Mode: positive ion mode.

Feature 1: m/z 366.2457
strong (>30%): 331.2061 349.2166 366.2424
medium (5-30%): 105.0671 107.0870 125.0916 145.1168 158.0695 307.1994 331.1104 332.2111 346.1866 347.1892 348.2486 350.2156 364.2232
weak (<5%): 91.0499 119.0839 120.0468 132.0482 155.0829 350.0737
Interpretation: Mass differences fit NH3 to 349.2166, H2O + NH3 to 331.2061. By mass alone: 107.0870 C8H11+. RT = 11.9 min

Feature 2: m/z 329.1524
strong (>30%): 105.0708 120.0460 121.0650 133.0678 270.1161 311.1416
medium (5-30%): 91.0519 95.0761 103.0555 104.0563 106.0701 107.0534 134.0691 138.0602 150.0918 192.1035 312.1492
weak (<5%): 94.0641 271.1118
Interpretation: Mass differences fit H2O to 311.1416. Formula candidates: C15H25N2O4S+ (97% of fragment height). RT = 11.9 min

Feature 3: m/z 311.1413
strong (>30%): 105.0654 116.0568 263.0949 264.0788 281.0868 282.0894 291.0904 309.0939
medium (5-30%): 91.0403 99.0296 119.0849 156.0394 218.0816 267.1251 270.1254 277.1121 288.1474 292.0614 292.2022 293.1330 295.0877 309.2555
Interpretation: Unknown. RT = 11.9 min

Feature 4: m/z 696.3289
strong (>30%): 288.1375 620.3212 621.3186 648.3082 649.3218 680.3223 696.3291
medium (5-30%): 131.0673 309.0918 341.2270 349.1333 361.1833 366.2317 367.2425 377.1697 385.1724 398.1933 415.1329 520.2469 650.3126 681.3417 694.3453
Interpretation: Formula candidates: C34H50NO14+ (92% of fragment height). RT = 12.1 min

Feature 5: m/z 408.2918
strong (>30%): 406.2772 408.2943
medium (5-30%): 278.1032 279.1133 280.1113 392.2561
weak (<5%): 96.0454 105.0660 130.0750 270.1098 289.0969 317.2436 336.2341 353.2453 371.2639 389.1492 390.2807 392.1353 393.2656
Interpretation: Formula candidates: C27H38NO2+ (48% of fragment height). The first would be C27H37NO2 as [M+H]+. Assuming C27H38NO2+: fragments: 392.2561 C26H34NO2+, 390.2807 C27H36NO+, 353.2453 C24H33O2+, 336.2341 C23H30NO+, 96.0454 C5H6NO+. RT = 12.1 min

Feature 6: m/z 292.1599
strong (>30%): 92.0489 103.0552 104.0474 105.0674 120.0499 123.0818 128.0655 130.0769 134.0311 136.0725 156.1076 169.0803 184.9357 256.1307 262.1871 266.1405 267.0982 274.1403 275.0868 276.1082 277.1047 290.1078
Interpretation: Not annotated. RT = 12.2 min

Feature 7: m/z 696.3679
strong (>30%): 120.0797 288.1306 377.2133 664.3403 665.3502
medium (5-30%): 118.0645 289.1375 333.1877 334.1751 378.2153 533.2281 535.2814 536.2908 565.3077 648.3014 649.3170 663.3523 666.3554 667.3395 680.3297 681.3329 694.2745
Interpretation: Mass differences fit CH2O to 666.3554, CH4O to 664.3403. RT = 12.3 min

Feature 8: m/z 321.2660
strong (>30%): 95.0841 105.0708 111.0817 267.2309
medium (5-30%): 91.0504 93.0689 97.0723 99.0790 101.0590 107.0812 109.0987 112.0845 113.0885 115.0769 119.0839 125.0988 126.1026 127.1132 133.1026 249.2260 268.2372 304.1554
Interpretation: Mass differences fit 3 H2O to 267.2309. Formula candidates: C17H37O5+ (63% of fragment height). RT = 12.4 min

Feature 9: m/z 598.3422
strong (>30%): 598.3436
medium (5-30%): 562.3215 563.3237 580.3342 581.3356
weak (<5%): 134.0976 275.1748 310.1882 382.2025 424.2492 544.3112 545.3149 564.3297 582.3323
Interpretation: Mass differences fit H2O to 580.3342, 2 H2O to 562.3215, 3 H2O to 544.3112. Formula candidates: C34H48NO8+ (90% of fragment height). The first would be C34H47NO8 as [M+H]+. Assuming C34H48NO8+: assigned ions: 580.3342 C34H46NO7+, 562.3215 C34H44NO6+, 544.3112 C34H42NO5+, 424.2492 C26H34NO4+, 382.2025 C23H28NO4+, 310.1882 C13H28NO7+, 134.0976 C9H12N+. RT = 12.4 min

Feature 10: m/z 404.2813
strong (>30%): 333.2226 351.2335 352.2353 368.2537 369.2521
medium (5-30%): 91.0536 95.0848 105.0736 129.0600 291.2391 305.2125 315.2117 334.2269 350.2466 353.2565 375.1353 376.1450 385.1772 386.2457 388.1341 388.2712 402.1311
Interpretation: Tentative composition C24H38NO4+. RT = 12.5 min

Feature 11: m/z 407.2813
strong (>30%): 353.2506 [C24H33O2+ loss of 3 H2O] 354.2648 371.2610 [C24H35O3+ loss of 2 H2O]
medium (5-30%): 93.0666 105.0723 119.0906 325.2504 [C23H33O+ loss of CH6O4] 327.2254 335.2393 [C24H31O+ loss of H8O4] 336.2452 337.2461 343.2682 344.2721 347.1241 352.2303 355.2702 372.2726 389.2717 [C24H37O4+ loss of H2O] 390.2661 391.1190 405.2619
weak (<5%): 107.0964
Interpretation: C24H39O5+; most likely C24H38O5 as [M+H]+. No structure assigned. RT = 12.6 min

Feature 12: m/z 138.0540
strong (>30%): 120.0445 [C7H6NO+ loss of H2O]
medium (5-30%): 91.0530 92.0507 [C6H6N+ loss of CH2O2] 93.0542
weak (<5%): 122.0430
Interpretation: Tentative composition C7H8NO2+. RT = 12.7 min

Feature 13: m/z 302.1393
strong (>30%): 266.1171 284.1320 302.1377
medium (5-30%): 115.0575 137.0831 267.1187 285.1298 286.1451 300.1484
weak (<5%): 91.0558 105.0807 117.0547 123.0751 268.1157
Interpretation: C17H20NO4+; most likely C17H19NO4 as [M+H]+. No structure assigned. RT = 12.8 min

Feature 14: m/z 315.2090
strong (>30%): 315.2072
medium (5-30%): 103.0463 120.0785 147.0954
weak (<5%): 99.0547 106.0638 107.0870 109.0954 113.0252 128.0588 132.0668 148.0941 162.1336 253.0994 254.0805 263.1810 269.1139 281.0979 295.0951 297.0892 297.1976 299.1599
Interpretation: Mass differences fit H2O to 297.1976. By mass alone: 113.0252 C5H5O3+, 107.0870 C8H11+. Formula candidates: C17H32O3P+ (33% of fragment height). RT = 12.8 min

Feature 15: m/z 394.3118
strong (>30%): 98.0955 [C6H12N+]
medium (5-30%): 126.1284 [C8H16N+] 380.2993 [C26H38NO+ loss of CH2] 394.3130 [C27H40NO+ (precursor)]
weak (<5%): 145.1027 [C11H13+]
Interpretation: C27H40NO+; most likely C27H39NO as [M+H]+. No structure assigned. Likely class: Steroids and steroid derivatives. RT = 12.9 min

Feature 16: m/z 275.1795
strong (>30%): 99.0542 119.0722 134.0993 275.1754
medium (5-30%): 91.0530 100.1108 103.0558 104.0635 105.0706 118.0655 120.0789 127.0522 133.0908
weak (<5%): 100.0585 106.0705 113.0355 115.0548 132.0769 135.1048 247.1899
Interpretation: By mass alone: 100.1108 C6H14N+. Formula candidates: C13H27N2O2S+ (86% of fragment height). RT = 12.9 min

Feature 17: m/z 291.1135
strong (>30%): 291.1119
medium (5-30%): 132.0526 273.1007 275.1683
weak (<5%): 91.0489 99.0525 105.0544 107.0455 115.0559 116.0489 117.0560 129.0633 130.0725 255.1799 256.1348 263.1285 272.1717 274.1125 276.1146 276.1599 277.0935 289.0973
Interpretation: Mass differences fit H2O to 273.1007. By mass alone: 105.0544 C4H9O3+. RT = 13.0 min

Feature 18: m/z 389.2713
strong (>30%): 353.2451 [C24H33O2+ loss of 2 H2O] 371.2595 [C24H35O3+ loss of H2O]
medium (5-30%): 97.0630 105.0721 111.0467 120.0485 335.2367 [C24H31O+ loss of 3 H2O] 337.2338 [C20H33O4+ loss of C4H4] 345.1548 354.2534 355.2540 372.2787 387.2245
weak (<5%): 300.0952 317.2109 [C20H29O3+ loss of C4H8O] 336.2402 372.1586
Interpretation: C24H37O4+; most likely C24H36O4 as [M+H]+. No structure assigned. Likely class: Steroids and steroid derivatives. RT = 13.0 min

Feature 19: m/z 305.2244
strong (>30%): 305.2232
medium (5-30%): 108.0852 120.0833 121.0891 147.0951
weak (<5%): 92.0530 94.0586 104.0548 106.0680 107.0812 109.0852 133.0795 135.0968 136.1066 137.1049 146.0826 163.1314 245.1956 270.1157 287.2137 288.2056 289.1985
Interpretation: Mass differences fit H2O to 287.2137. RT = 13.0 min

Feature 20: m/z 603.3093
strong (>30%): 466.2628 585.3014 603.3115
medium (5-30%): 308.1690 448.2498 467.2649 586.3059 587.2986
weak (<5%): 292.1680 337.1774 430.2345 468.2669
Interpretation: Mass differences fit H2O to 585.3014. Formula candidates: C35H43N2O7+ (96% of fragment height); C28H47N2O12+ (100% of fragment height). RT = 13.1 min

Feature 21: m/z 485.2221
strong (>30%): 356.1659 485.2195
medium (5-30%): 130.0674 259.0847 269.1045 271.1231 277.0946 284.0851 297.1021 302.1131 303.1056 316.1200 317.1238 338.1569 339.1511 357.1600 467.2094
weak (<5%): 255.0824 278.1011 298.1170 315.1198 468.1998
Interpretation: Mass differences fit H2O to 467.2094. Formula candidates: C25H33N4O4S+ (100% of fragment height). RT = 13.1 min

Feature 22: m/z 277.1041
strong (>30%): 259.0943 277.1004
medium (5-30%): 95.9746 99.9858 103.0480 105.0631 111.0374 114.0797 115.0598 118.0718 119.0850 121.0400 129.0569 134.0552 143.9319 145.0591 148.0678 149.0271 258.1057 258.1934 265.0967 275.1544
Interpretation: Mass differences fit H2O to 259.0943. By mass alone: 145.0591 C5H9N2O3+. RT = 13.2 min

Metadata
Organism: Micromonospora aurantiaca
MS platform: micrOTOF-Q II
Preparation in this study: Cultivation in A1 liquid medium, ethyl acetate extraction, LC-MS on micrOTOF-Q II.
Extract: ethyl acetate
Medium: A1 liquid medium
Material: culture extract
Study: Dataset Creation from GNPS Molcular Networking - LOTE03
Keywords: Marine, Bacteria
